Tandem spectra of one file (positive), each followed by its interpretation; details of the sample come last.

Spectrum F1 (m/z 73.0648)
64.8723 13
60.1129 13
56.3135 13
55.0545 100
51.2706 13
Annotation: Ion C4H9O+, likely [M+H]+ of C4H8O; structure open. Likely class: Organooxygen compounds. A better scan would help confirm this. Observed at 4.7 min.
Possible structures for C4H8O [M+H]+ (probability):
  Butanone, CCC(C)=O, p=28%
  2-methylpropanal, CC(C)C=O, p=22%
  Butanal, CCCC=O, p=9%
  not listed, p=41%
Peak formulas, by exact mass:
  55.0545 C4H7+ loss of H2O

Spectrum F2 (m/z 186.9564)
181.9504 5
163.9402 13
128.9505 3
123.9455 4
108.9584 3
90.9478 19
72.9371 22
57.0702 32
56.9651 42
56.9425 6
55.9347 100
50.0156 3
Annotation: Likely inorganic or metal-containing ion. Observed at 4.7 min.

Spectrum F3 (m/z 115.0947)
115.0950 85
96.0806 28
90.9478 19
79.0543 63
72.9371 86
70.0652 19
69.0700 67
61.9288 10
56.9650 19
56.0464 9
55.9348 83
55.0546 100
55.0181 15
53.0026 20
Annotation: [M+H]+ of C6H11NO; best candidate, uncertain: Caprolactam, OC1=NCCCCC1. What was isolated is the M+1 isotope of that ion. Observed at 4.7 min.

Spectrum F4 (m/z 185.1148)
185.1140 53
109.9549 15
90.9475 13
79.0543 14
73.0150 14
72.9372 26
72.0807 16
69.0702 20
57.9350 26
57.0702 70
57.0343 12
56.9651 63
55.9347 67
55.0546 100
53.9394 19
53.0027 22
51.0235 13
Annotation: By mass alone: 57.0702 C4H9+. Observed at 4.8 min.

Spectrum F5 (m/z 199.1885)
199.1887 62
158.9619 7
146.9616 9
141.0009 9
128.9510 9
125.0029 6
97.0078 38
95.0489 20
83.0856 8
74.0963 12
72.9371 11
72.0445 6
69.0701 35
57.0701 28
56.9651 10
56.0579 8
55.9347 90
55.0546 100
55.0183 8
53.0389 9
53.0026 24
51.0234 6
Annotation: By mass alone: 74.0963 C4H12N+. Observed at 4.8 min.

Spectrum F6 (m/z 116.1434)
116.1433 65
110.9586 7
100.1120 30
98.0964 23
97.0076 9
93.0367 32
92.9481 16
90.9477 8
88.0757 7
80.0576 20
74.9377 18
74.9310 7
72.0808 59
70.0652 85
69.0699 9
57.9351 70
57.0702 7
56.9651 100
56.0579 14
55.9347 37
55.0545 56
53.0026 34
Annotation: Tentative composition C7H18N+. This spectrum alone may not be enough to confirm it. Some main peaks are unassigned, so the spectrum may be mixed. Observed at 4.8 min.

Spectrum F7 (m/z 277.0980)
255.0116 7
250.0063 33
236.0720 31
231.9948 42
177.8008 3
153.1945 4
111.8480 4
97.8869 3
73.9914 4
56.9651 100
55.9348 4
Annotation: Likely calcium adduct ion: CaC14H18N2Na+. Observed at 4.8 min.

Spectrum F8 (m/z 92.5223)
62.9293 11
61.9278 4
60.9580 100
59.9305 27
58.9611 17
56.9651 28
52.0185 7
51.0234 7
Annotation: Unassigned. Observed at 4.8 min.

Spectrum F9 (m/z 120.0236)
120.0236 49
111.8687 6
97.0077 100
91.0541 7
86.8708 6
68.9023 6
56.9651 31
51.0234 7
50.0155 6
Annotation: Unassigned. Observed at 4.8 min.

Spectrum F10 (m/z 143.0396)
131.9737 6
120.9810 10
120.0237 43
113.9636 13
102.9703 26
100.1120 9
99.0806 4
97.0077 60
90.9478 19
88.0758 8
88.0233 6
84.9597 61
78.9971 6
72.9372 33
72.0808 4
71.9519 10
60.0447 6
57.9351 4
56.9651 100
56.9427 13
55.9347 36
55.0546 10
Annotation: Unknown. Observed at 4.8 min.

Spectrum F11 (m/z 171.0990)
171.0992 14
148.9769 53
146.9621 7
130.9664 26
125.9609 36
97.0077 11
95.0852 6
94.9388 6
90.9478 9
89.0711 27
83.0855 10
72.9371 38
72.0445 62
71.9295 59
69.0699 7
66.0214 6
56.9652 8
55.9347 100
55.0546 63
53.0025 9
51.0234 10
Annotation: Unassigned. Observed at 4.8 min.

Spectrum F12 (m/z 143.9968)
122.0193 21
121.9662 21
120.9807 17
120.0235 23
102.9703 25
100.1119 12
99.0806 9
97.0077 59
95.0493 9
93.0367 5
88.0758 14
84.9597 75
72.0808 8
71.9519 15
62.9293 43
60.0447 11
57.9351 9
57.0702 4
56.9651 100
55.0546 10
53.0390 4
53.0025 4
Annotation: No annotation. Observed at 4.8 min.

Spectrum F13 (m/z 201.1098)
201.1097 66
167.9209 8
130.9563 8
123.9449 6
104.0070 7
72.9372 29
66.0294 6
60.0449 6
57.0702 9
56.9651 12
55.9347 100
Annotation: Likely inorganic or metal-containing ion. A better scan would help confirm this. Observed at 4.8 min.

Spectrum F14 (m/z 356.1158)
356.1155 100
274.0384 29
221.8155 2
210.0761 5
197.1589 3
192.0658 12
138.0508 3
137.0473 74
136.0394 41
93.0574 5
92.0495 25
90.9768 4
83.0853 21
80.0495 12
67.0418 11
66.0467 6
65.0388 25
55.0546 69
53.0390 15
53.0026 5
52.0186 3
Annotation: Tentative formulas, best first: C19H19ClN3O2+ (88% of fragment height); C16H22NO6S+ (91% of fragment height). The first would be C19H18ClN3O2 as [M+H]+. Under C19H19ClN3O2+: main product ions: 274.0384 C13H9ClN3O2+, 137.0473 C4H10ClN2O+, 136.0394 C7H6NO2+, 92.0495 C6H6N+, 83.0853 C6H11+, 80.0495 C5H6N+, 65.0388 C5H5+, 55.0546 C4H7+, 53.0390 C4H5+, 53.0026 C3HO+, 52.0186 C3H2N+. Observed at 4.8 min.

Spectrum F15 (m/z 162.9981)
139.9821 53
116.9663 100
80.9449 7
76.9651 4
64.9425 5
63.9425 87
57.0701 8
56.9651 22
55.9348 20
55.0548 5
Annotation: Likely inorganic or metal-containing ion. Observed at 4.8 min.

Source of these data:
Source: Homo sapiens
MS platform: Q Exactive
Material: plasma
Clinical group: first episode psychosis
Dataset: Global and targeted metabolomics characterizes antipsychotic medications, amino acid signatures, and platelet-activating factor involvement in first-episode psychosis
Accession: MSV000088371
